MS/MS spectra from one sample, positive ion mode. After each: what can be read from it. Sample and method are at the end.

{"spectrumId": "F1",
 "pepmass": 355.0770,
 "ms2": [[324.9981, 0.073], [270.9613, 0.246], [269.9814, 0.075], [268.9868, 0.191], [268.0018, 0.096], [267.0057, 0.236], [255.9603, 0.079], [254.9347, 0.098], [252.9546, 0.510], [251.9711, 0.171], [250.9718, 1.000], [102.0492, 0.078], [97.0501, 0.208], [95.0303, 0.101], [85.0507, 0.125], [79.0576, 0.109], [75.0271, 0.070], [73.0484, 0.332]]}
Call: Reads as inorganic or metal-containing ion. This scan alone may not settle the call. Estimated probability 0.78. RT 641 s.

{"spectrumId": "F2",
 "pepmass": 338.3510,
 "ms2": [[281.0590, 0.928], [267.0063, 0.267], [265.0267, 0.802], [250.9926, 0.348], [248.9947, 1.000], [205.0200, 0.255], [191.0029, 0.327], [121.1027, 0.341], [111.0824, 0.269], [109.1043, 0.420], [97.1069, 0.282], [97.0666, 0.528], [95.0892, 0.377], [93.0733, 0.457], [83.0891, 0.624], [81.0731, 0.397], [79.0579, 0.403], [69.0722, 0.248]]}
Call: Low-mass fragments fit 121.1027 C9H13+. RT 668 s.

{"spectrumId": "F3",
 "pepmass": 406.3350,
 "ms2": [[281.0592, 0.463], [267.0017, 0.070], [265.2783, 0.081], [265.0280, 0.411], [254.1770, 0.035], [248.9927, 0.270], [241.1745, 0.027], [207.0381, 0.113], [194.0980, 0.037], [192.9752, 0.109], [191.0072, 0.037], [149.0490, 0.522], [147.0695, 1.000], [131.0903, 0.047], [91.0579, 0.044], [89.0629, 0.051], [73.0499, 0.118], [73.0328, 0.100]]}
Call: Best ion formula, uncertain: C25H44NO3+. This scan alone may not settle the call. Some main peaks are unassigned, so the spectrum may be mixed. RT 677 s.

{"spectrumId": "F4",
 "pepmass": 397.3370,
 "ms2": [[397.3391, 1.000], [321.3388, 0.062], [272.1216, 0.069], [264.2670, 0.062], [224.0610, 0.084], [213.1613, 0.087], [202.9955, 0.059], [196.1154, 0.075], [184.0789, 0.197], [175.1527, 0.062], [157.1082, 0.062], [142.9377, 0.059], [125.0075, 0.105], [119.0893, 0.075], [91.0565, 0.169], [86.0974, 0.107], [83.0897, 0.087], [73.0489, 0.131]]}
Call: Low-mass fragments fit 86.0974 C5H12N+. Possible markers: 86.0974 (leucine or isoleucine immonium). RT 728 s.

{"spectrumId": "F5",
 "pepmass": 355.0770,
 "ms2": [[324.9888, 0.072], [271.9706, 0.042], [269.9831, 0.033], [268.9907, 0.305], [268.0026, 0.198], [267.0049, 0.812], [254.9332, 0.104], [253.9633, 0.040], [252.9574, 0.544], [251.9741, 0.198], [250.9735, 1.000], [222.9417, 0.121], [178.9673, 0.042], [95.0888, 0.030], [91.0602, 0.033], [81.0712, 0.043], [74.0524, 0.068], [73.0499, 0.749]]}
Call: Reads as inorganic or metal-containing ion. Estimated probability 0.80. RT 733 s.

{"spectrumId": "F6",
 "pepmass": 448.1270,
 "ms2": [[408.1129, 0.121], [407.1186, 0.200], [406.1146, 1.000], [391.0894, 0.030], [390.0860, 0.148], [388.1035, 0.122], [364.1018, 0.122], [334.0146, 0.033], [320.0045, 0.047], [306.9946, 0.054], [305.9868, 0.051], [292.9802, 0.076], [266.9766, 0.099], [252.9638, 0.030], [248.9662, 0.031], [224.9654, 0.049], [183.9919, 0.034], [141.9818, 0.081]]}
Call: Neutral losses: C2H2O to 406.1146, C2H4O2 to 388.1035. RT 759 s.

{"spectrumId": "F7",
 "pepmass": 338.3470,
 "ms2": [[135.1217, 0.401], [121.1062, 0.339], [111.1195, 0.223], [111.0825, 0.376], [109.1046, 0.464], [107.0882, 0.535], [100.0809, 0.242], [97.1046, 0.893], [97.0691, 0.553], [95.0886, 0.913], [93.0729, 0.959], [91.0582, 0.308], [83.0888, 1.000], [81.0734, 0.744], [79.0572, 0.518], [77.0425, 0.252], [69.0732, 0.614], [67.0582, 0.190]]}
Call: Unknown. RT 787 s.

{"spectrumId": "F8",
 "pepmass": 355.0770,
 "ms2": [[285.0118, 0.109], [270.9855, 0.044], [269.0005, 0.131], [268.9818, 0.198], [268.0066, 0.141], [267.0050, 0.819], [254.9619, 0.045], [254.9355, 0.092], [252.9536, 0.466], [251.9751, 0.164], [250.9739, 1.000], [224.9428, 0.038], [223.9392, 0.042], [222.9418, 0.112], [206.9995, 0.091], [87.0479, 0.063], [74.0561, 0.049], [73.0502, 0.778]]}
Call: Reads as inorganic or metal-containing ion. Estimated probability 0.80. RT 788 s.

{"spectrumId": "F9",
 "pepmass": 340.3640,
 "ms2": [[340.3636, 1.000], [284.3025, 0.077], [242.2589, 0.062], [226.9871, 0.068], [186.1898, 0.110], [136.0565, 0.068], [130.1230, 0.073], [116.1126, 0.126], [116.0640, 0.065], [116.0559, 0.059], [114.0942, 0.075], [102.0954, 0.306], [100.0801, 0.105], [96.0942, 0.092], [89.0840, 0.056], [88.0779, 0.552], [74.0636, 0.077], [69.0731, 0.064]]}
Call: Unknown. RT 878 s.

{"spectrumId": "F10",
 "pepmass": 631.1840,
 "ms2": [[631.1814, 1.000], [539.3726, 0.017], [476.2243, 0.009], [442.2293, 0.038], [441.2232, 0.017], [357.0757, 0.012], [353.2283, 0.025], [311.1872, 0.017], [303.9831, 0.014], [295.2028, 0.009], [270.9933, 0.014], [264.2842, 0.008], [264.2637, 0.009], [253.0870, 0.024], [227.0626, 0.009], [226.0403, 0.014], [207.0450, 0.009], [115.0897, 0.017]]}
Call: Best ion formula, uncertain: C32H32NaO12+. RT 893 s.

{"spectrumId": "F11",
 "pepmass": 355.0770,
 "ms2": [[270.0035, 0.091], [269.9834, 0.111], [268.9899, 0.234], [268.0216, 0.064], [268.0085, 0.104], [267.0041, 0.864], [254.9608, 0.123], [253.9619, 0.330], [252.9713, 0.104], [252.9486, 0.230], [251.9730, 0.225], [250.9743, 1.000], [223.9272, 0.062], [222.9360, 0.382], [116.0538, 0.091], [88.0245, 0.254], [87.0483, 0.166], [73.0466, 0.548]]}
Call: Reads as inorganic or metal-containing ion. This scan alone may not settle the call. Estimated probability 0.78. RT 897 s.

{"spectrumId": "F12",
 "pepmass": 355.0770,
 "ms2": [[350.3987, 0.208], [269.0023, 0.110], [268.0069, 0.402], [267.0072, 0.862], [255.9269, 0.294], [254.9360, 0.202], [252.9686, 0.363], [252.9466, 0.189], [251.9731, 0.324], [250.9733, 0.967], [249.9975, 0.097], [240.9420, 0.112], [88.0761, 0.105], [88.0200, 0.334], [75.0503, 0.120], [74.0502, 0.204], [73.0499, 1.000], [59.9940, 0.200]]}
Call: Reads as inorganic or metal-containing ion. This scan alone may not settle the call. Estimated probability 0.78. RT 923 s.

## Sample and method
Species: Bacillus velezensis and Rhizoctonia solani
Instrument: Xevo G2 Q-Tof
Preparation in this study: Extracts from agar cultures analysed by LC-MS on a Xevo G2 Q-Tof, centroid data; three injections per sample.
Setting: co-culture zone, B. velezensis side
Treatment: co-culture with R. solani
Dataset: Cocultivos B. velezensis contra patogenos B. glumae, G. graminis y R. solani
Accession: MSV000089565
